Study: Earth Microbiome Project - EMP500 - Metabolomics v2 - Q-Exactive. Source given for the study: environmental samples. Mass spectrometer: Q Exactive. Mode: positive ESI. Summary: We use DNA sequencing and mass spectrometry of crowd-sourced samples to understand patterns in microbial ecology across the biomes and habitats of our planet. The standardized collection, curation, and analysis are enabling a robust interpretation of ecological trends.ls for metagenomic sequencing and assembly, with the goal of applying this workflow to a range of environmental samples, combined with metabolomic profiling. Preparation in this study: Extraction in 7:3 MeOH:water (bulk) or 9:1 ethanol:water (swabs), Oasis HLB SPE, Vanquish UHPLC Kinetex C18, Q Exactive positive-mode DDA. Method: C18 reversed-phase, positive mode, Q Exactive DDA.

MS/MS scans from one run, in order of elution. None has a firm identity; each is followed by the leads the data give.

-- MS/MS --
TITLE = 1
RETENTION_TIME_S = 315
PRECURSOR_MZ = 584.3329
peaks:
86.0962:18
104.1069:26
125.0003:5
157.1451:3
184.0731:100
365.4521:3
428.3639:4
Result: Tentatively the lipid LPC 22:6;O (C30H50NO8P, [M+H]+).
Assigned peaks: m/z 184.0731 C5H15NO4P+; m/z 125.0003 C2H6O4P+; m/z 104.1069 C5H14NO+; m/z 86.0962 C5H12N+

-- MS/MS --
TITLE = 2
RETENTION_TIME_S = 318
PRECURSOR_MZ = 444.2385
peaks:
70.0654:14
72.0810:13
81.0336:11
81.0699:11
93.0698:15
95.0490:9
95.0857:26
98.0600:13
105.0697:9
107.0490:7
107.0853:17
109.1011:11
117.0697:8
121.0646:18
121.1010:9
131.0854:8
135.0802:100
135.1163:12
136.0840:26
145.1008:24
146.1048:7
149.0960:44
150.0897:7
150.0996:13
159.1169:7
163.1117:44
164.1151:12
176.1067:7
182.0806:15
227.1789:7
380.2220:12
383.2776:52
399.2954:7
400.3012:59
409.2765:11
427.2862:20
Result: Composition C25H34NO6+; not identified further. This scan alone may not settle the call.
Assigned peaks: m/z 380.2220 C24H30NO3+ (loss of CH2O2 + H2O); m/z 227.1789 C17H23+; m/z 182.0806 C9H12NO3+; m/z 176.1067 C11H14NO+; m/z 163.1117 C11H15O+; m/z 159.1169 C12H15+; m/z 149.0960 C10H13O+; m/z 145.1008 C11H13+; m/z 135.0802 C9H11O+; m/z 131.0854 C10H11+; m/z 121.0646 C8H9O+; m/z 117.0697 C9H9+; m/z 109.1011 C8H13+; m/z 107.0853 C8H11+; m/z 107.0490 C7H7O+; m/z 105.0697 C8H9+; m/z 98.0600 C5H8NO+; m/z 95.0857 C7H11+; m/z 95.0490 C6H7O+; m/z 93.0698 C7H9+; m/z 81.0699 C6H9+; m/z 81.0336 C5H5O+; m/z 72.0810 C4H10N+; m/z 70.0654 C4H8N+

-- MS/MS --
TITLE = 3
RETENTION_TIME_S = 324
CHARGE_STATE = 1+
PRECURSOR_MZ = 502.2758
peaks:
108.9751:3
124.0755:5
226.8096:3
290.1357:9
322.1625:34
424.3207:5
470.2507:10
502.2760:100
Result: Neutral losses: CH4O to 470.2507. Fragments with one fitting formula: 124.0755 C7H10NO+. Candidate ion formulas, none certain: C23H40N3O9+ 0.14.

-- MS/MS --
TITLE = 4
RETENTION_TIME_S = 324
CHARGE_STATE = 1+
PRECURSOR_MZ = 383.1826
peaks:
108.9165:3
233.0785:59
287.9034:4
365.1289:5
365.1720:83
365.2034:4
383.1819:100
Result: Ion formula probably C21H28NaO5+.
Assigned peaks: m/z 383.1819 precursor; m/z 365.1720 C21H26NaO4+ (loss of H2O); m/z 233.0785 C11H14NaO4+

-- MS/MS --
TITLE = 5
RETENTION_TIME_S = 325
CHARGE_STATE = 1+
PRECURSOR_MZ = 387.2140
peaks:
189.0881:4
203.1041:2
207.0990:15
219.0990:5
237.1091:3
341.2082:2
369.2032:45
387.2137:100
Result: Neutral losses: H2O to 369.2032. Candidate ion formulas, none certain: C21H32NaO5+ 0.66. Top candidate: [M+Na]+ of C21H32O5. If C21H32NaO5+: peaks explained: 369.2032 C21H30NaO4+, 237.1091 C11H18NaO4+, 219.0990 C11H16NaO3+, 207.0990 C10H16NaO3+, 203.1041 C11H16NaO2+, 189.0881 C10H14NaO2+.

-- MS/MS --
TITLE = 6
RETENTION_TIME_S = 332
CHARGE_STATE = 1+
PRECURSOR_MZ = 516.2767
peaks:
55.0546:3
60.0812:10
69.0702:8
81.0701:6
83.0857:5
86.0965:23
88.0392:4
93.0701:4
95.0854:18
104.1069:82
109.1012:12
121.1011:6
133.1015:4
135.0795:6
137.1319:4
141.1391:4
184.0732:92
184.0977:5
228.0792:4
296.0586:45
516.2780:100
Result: Fragments with one fitting formula: 109.1012 C8H13+, 104.1069 C5H14NO+, 95.0854 C7H11+, 86.0965 C5H12N+, 83.0857 C6H11+, 81.0701 C6H9+, 69.0702 C5H9+, 60.0812 C3H10N+.

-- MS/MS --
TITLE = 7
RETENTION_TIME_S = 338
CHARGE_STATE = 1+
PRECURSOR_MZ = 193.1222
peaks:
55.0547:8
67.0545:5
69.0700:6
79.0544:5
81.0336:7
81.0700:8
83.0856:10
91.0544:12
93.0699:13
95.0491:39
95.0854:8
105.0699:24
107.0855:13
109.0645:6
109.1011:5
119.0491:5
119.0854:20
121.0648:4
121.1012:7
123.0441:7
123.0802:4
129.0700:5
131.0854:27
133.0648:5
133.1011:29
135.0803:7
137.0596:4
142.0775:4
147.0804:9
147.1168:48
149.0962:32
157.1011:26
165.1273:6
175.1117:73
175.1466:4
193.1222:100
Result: Likely Jasmonic acid, CCC=CCC1C(=O)CCC1CC(=O)O or a close isomer (C12H18O3, [M+H-H2O]+).
Possible structures for C12H18O3 [M+H-H2O]+ (probability): 0.22 Jasmonic acid, CCC=CCC1C(=O)CCC1CC(=O)O; 0.78 not listed
Assigned peaks: m/z 193.1222 precursor; m/z 175.1117 C12H15O+ (loss of H2O); m/z 165.1273 C11H17O+ (loss of CO); m/z 157.1011 C12H13+ (loss of 2 H2O); m/z 149.0962 C10H13O+ (loss of C2H4O); m/z 147.1168 C11H15+ (loss of CH2O2); m/z 147.0804 C10H11O+ (loss of C2H6O); m/z 137.0596 C8H9O2+ (loss of C4H8); m/z 135.0803 C9H11O+ (loss of C3H6O); m/z 133.0648 C9H9O+ (loss of C3H8O); m/z 131.0854 C10H11+ (loss of C2H6O2); m/z 129.0700 C10H9+ (loss of C2H8O2); m/z 123.0802 C8H11O+ (loss of C4H6O); m/z 123.0441 C7H7O2+ (loss of C5H10); m/z 121.0648 C8H9O+ (loss of C4H8O); m/z 119.0854 C9H11+ (loss of C3H6O2); m/z 119.0491 C8H7O+ (loss of C4H10O); m/z 109.1011 C8H13+ (loss of C4H4O2); m/z 109.0645 C7H9O+ (loss of C5H8O); m/z 107.0855 C8H11+ (loss of C4H6O2); m/z 105.0699 C8H9+ (loss of C4H8O2); m/z 95.0854 C7H11+ (loss of C5H6O2); m/z 95.0491 C6H7O+ (loss of C6H10O); m/z 93.0699 C7H9+; m/z 91.0544 C7H7+; m/z 83.0856 C6H11+; m/z 81.0700 C6H9+; m/z 81.0336 C5H5O+; m/z 79.0544 C6H7+; m/z 69.0700 C5H9+; m/z 67.0545 C5H7+; m/z 55.0547 C4H7+

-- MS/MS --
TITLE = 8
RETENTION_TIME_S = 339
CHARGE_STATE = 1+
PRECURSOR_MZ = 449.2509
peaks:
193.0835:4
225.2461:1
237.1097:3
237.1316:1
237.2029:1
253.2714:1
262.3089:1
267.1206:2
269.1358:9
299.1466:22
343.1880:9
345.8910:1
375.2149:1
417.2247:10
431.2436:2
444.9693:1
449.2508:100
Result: Ion formula probably C23H38NaO7+.
Assigned peaks: m/z 449.2508 precursor; m/z 417.2247 C22H34NaO6+ (loss of CH4O); m/z 375.2149 C20H32NaO5+ (loss of C3H6O2); m/z 343.1880 C19H28NaO4+; m/z 299.1466 C13H24NaO6+; m/z 269.1358 C12H22NaO5+; m/z 267.1206 C12H20NaO5+; m/z 237.1097 C11H18NaO4+; m/z 193.0835 C9H14NaO3+

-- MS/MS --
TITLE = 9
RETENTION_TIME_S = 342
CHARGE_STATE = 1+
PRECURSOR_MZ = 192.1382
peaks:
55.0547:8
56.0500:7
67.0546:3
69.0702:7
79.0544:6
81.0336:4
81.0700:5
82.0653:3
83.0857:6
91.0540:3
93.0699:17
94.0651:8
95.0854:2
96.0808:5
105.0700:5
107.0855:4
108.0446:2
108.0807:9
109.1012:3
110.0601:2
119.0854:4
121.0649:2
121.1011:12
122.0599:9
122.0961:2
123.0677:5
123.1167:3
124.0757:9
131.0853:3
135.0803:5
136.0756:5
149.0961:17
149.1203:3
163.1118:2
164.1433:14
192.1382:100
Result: Likely formula C12H17NO ([M+H]+, ion C12H18NO+).
Assigned peaks: m/z 192.1382 precursor; m/z 164.1433 C11H18N+ (loss of CO); m/z 163.1118 C11H15O+ (loss of CH3N); m/z 149.1203 C10H15N+•; m/z 149.0961 C10H13O+ (loss of C2H5N); m/z 136.0756 C8H10NO+ (loss of C4H8); m/z 135.0803 C9H11O+ (loss of C3H7N); m/z 131.0853 C10H11+ (loss of C2H7NO); m/z 124.0757 C7H10NO+ (loss of C5H8); m/z 123.0677 C7H9NO+•; m/z 122.0961 C8H12N+ (loss of C4H6O); m/z 122.0599 C7H8NO+ (loss of C5H10); m/z 121.0649 C8H9O+ (loss of C4H9N); m/z 119.0854 C9H11+ (loss of C3H7NO); m/z 110.0601 C6H8NO+ (loss of C6H10); m/z 109.1012 C8H13+ (loss of C4H5NO); m/z 108.0807 C7H10N+ (loss of C5H8O); m/z 108.0446 C6H6NO+ (loss of C6H12); m/z 107.0855 C8H11+ (loss of C4H7NO); m/z 105.0700 C8H9+ (loss of C4H9NO); m/z 96.0808 C6H10N+ (loss of C6H8O); m/z 95.0854 C7H11+ (loss of C5H7NO); m/z 94.0651 C6H8N+ (loss of C6H10O); m/z 93.0699 C7H9+ (loss of C5H9NO); m/z 91.0540 C7H7+; m/z 83.0857 C6H11+; m/z 82.0653 C5H8N+; m/z 81.0700 C6H9+; m/z 81.0336 C5H5O+; m/z 79.0544 C6H7+; m/z 69.0702 C5H9+; m/z 67.0546 C5H7+; m/z 56.0500 C3H6N+; m/z 55.0547 C4H7+

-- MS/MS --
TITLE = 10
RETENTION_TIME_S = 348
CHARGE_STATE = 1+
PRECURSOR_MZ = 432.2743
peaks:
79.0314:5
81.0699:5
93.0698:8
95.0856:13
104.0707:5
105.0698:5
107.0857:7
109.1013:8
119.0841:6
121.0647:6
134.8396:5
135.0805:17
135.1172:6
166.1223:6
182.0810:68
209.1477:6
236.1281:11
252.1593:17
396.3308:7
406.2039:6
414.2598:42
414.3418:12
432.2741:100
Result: Ion formula probably C25H38NO5+.
Assigned peaks: m/z 432.2741 precursor; m/z 252.1593 C14H22NO3+; m/z 236.1281 C13H18NO3+; m/z 182.0810 C9H12NO3+; m/z 166.1223 C10H16NO+; m/z 135.0805 C9H11O+; m/z 121.0647 C8H9O+; m/z 109.1013 C8H13+; m/z 107.0857 C8H11+; m/z 105.0698 C8H9+; m/z 104.0707 C4H10NO2+; m/z 95.0856 C7H11+; m/z 93.0698 C7H9+; m/z 81.0699 C6H9+

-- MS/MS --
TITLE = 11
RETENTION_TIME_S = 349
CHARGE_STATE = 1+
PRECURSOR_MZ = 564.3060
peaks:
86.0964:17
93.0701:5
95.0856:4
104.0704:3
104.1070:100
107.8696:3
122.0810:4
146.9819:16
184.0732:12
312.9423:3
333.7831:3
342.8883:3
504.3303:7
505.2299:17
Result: Tentatively the lipid LPC 20:5 (C28H48NO7P, [M+Na]+).
Assigned peaks: m/z 146.9819 C2H5NaO4P+; m/z 122.0810 C4H12NO3+; m/z 104.1070 C5H14NO+; m/z 95.0856 C7H11+; m/z 93.0701 C7H9+; m/z 86.0964 C5H12N+

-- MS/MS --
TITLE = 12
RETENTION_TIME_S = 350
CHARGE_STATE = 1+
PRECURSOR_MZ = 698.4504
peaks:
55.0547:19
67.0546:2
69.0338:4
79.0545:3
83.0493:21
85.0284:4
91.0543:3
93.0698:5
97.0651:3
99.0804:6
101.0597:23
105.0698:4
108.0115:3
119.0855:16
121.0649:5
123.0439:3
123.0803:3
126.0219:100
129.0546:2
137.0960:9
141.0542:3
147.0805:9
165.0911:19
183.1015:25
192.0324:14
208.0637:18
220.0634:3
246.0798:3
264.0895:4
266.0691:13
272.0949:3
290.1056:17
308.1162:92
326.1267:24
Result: Fragments with one fitting formula: 165.0911 C10H13O2+, 137.0960 C9H13O+, 121.0649 C8H9O+, 119.0855 C9H11+, 101.0597 C5H9O2+, 99.0804 C6H11O+, 83.0493 C5H7O+.

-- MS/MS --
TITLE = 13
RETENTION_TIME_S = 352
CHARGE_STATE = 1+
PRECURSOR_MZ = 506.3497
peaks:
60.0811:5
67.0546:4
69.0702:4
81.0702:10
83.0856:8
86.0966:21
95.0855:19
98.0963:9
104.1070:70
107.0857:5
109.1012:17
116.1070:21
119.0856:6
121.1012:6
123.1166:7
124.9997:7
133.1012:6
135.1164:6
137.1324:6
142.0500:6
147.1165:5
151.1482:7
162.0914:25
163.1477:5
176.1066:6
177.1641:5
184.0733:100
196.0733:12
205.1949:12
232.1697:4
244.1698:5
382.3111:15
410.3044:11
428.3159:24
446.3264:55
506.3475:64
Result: Fragments with one fitting formula: 163.1477 C12H19+, 151.1482 C11H19+, 142.0500 C6H8NO3+, 137.1324 C10H17+, 119.0856 C9H11+, 116.1070 C6H14NO+, 109.1012 C8H13+, 104.1070 C5H14NO+, 98.0963 C6H12N+, 95.0855 C7H11+, 86.0966 C5H12N+, 83.0856 C6H11+, 81.0702 C6H9+, 60.0811 C3H10N+.

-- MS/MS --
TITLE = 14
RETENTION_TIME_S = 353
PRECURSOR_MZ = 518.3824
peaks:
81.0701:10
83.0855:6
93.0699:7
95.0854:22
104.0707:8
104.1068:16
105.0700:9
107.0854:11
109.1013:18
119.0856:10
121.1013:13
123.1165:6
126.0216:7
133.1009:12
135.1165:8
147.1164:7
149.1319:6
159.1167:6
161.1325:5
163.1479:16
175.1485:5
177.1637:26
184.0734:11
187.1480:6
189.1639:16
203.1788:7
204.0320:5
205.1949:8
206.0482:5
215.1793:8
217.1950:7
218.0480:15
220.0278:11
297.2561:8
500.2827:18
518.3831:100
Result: Fragments with one fitting formula: 163.1479 C12H19+, 161.1325 C12H17+, 159.1167 C12H15+, 147.1164 C11H15+, 119.0856 C9H11+, 109.1013 C8H13+, 107.0854 C8H11+, 105.0700 C8H9+, 104.1068 C5H14NO+, 104.0707 C4H10NO2+, 95.0854 C7H11+, 93.0699 C7H9+, 83.0855 C6H11+, 81.0701 C6H9+.

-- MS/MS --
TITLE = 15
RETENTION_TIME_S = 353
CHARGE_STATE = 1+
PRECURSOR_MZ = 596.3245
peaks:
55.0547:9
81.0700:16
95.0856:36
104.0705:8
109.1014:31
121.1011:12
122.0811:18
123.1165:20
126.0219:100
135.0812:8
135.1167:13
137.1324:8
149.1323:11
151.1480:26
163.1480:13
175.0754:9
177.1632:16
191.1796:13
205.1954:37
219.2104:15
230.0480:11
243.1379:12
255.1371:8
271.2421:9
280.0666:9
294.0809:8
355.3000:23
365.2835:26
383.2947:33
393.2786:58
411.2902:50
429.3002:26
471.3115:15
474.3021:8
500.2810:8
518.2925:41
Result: Candidate ion formulas, none certain: C31H50NO8S+ 0.79. If C31H50NO8S+: assigned ions: 518.2925 C29H44NO5S+, 474.3021 C28H44NO3S+, 471.3115 C29H43O5+, 429.3002 C27H41O4+, 411.2902 C27H39O3+, 393.2786 C27H37O2+, 383.2947 C26H39O2+, 365.2835 C26H37O+, 355.3000 C25H39O+, 271.2421 C20H31+, 255.1371 C17H19O2+, 243.1379 C16H19O2+, 230.0480 C9H12NO4S+, 219.2104 C16H27+, 205.1954 C15H25+, 191.1796 C14H23+, 177.1632 C13H21+, 175.0754 C11H11O2+, 163.1480 C12H19+, 151.1480 C11H19+, 149.1323 C11H17+, 137.1324 C10H17+, 135.0812 C9H11O+, 126.0219 C2H8NO3S+, 122.0811 C4H12NO3+, 109.1014 C8H13+, 104.0705 C4H10NO2+, 95.0856 C7H11+, 81.0700 C6H9+, 55.0547 C4H7+.

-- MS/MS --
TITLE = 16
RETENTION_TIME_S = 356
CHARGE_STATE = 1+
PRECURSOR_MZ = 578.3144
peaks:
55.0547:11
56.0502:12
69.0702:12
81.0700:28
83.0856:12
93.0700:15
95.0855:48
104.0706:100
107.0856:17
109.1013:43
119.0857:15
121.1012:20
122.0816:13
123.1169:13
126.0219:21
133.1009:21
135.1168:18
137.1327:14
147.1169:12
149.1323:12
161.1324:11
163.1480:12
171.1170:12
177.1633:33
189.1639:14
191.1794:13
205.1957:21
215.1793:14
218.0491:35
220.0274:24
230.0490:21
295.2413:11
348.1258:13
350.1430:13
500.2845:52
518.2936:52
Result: Neutral losses: C2H4O2 to 518.2936. Fragments with one fitting formula: 171.1170 C13H15+, 163.1480 C12H19+, 161.1324 C12H17+, 149.1323 C11H17+, 147.1169 C11H15+, 137.1327 C10H17+, 122.0816 C4H12NO3+, 119.0857 C9H11+, 109.1013 C8H13+, 107.0856 C8H11+, 104.0706 C4H10NO2+, 95.0855 C7H11+, 93.0700 C7H9+, 83.0856 C6H11+, 81.0700 C6H9+, 69.0702 C5H9+.
